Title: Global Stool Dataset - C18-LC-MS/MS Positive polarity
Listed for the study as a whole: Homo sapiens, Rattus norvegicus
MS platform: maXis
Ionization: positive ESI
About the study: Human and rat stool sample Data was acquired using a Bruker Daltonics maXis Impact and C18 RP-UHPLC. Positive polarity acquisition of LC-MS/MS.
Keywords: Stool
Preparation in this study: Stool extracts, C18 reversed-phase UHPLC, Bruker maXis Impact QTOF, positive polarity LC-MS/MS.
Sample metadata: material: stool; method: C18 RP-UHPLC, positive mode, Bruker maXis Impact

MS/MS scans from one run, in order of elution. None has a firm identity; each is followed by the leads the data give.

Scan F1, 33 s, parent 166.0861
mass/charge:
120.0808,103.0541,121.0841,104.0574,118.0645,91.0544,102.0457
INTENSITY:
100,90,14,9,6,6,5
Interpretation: [M+H]+ of C9H11NO2; best candidate, uncertain: Phenylalanine, NC(Cc1ccccc1)C(=O)O.
Chance of each structure for C9H11NO2 [M+H]+: 67% Phenylalanine, NC(Cc1ccccc1)C(=O)O; 33% not listed
Fragment ions: 120.0808 = C8H10N+ (loss of CH2O2); 118.0645 = C8H8N+ (loss of CH4O2); 103.0541 = C8H7+ (loss of CH5NO2); 91.0544 = C7H7+ (loss of C2H5NO2)

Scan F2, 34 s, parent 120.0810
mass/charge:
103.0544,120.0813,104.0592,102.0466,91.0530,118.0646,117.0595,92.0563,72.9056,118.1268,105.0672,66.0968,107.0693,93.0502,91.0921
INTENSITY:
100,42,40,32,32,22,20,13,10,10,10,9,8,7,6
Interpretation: Mass differences fit NH3 to 103.0544. Small ions: 118.0646 C8H8N+, 103.0544 C8H7+.

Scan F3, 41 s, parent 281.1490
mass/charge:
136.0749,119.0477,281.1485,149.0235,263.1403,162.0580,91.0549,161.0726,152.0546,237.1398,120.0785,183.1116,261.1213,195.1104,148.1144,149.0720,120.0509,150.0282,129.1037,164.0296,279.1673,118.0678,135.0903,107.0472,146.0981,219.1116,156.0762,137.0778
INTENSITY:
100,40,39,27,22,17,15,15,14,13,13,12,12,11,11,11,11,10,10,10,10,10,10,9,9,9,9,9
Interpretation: Best ion formula, uncertain: C14H21N2O4+.
Fragment ions: 281.1485 = C14H21N2O4+ precursor; 219.1116 = C12H15N2O2+ (loss of C2H6O2); 183.1116 = C9H15N2O2+ (loss of C5H6O2); 149.0235 = C8H5O3+; 136.0749 = C8H10NO+; 135.0903 = C8H11N2+; 119.0477 = C8H7O+; 91.0549 = C7H7+

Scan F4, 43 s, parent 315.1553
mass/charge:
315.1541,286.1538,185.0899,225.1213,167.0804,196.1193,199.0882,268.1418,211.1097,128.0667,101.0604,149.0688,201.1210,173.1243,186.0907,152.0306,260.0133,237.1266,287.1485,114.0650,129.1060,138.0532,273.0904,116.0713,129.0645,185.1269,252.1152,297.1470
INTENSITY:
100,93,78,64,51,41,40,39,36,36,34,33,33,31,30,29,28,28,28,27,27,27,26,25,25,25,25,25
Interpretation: Not annotated.

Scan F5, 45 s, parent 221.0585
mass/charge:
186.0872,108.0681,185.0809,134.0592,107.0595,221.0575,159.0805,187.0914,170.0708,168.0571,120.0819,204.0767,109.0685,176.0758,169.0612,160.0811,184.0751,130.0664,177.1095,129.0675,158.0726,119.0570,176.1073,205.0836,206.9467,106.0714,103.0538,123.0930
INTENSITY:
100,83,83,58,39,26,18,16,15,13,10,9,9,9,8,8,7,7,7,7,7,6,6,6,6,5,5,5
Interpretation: Best ion formula, uncertain: C10H10ClN4+. A better scan would help confirm this.
Chance of each structure for C10H9ClN4 [M+H]+: 7% 4-N-(6-chloropyridazin-3-yl)benzene-1,4-diamine, Nc1ccc(Nc2ccc(Cl)nn2)cc1; 3% Nc1ccc(Nc2nccc(Cl)n2)cc1 (in silico); 90% not listed
Fragment ions: 221.0575 = C10H10ClN4+ precursor; 185.0809 = C10H9N4+ (loss of HCl); 170.0708 = C10H8N3+ (loss of H2ClN); 108.0681 = C6H8N2+•; 107.0595 = C6H7N2+; 103.0538 = C8H7+

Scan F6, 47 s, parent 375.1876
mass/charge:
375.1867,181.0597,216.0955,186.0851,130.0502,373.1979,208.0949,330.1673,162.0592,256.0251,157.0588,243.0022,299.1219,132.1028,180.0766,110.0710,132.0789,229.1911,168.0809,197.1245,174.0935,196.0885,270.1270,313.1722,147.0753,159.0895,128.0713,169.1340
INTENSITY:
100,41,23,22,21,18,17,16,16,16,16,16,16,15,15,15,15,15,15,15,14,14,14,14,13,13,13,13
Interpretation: Best ion formula, uncertain: C15H27N4O7+. A better scan would help confirm this.

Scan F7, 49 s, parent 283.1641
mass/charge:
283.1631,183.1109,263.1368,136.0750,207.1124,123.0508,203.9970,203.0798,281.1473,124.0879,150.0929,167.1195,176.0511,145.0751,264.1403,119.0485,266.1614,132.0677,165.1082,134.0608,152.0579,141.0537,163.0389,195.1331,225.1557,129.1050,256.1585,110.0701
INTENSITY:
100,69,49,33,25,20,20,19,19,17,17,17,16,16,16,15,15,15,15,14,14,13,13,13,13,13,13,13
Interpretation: Small ions: 141.0537 C7H9O3+, 136.0750 C8H10NO+. Commonly read as 136.0750 (tyrosine immonium), though other structures fit.

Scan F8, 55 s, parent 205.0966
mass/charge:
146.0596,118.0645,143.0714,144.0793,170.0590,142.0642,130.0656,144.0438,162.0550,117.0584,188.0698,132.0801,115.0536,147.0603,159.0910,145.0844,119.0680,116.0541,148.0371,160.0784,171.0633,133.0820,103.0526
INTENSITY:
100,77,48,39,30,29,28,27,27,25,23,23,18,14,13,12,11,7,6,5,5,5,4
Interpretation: [M+H]+ of C11H12N2O2, probably Tryptophan, NC(Cc1c[nH]c2ccccc12)C(=O)O. Likely class: Indoles and derivatives.
Chance of each structure for C11H12N2O2 [M+H]+: 70% Tryptophan, NC(Cc1c[nH]c2ccccc12)C(=O)O; 30% not listed
Fragment ions: 188.0698 = C11H10NO2+ (loss of NH3); 170.0590 = C11H8NO+ (loss of H2O + NH3); 162.0550 = C9H8NO2+ (loss of C2H5N); 159.0910 = C10H11N2+ tryptophan immonium; 146.0596 = C9H8NO+ (loss of C2H5NO); 144.0793 = C10H10N+ (loss of CH3NO2); 144.0438 = C9H6NO+ (loss of C2H7NO); 143.0714 = C10H9N+•; 142.0642 = C10H8N+ (loss of CH5NO2); 132.0801 = C9H10N+ (loss of C2H3NO2); 130.0656 = C9H8N+ indolylmethyl (quinolinium); 118.0645 = C8H8N+ (loss of C3H5NO2); 115.0536 = C9H7+ (loss of C2H6N2O2)

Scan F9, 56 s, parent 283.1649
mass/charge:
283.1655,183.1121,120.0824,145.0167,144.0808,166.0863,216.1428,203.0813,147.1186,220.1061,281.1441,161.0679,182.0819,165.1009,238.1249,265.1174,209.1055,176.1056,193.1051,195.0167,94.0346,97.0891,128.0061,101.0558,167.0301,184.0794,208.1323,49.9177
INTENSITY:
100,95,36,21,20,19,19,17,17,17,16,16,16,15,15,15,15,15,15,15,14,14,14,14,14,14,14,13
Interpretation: Mass differences fit C2H5NO2 to 208.1323.

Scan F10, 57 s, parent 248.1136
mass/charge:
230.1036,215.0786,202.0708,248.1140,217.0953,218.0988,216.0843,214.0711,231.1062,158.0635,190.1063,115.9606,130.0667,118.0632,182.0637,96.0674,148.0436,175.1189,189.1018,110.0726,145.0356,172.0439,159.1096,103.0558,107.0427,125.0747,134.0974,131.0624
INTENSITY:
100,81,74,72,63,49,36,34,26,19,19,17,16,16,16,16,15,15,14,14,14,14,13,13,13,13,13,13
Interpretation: Best ion formula, uncertain: C11H14N5O2+.

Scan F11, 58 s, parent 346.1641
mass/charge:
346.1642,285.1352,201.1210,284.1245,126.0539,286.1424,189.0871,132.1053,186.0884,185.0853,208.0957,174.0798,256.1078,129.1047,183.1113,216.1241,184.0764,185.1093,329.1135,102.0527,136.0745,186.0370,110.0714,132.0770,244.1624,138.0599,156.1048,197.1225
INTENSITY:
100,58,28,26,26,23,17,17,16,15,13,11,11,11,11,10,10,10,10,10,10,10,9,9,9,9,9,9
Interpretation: Best ion formula, uncertain: C19H24NO5+.

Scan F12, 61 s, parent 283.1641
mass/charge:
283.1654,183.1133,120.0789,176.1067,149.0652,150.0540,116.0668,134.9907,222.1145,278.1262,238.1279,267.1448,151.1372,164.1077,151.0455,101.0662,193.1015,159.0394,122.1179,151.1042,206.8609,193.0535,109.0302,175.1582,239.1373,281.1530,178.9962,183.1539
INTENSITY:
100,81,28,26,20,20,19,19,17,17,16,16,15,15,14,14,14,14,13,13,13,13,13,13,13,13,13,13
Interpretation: Best ion formula, uncertain: C14H23N2O4+. Another ion of the same compound would help confirm this.

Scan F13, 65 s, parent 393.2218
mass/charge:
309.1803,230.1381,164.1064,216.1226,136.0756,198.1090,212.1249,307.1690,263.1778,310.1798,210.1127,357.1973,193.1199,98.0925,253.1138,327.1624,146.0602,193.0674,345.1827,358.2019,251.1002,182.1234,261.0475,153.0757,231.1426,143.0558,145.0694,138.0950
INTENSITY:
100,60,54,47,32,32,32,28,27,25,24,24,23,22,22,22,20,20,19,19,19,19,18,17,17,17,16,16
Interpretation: The ion is C17H33N2O8+. A better scan would help confirm this.

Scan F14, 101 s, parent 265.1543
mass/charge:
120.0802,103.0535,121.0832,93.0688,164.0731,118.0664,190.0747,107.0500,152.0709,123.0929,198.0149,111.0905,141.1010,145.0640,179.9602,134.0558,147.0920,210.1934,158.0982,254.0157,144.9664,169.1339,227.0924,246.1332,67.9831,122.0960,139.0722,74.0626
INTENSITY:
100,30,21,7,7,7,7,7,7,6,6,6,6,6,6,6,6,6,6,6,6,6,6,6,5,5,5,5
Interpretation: C14H21N2O3+; most likely C14H20N2O3 as [M+H]+. No structure assigned. Likely class: Carboxylic acids and derivatives.
Fragment ions: 152.0709 = C8H10NO2+; 147.0920 = C9H11N2+; 145.0640 = C10H9O+; 141.1010 = C7H13N2O+; 122.0960 = C8H12N+; 120.0802 = C8H10N+; 111.0905 = C6H11N2+; 103.0535 = C8H7+; 93.0688 = C7H9+

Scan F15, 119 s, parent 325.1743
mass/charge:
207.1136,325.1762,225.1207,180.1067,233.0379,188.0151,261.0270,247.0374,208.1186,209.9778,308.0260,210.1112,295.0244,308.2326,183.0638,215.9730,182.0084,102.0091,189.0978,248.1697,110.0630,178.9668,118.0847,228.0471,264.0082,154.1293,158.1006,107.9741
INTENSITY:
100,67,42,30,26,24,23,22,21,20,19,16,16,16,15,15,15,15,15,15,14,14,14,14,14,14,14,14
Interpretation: Best ion formula, uncertain: C16H25N2O5+. A better scan would help confirm this. Some main peaks are unassigned, so the spectrum may be mixed.
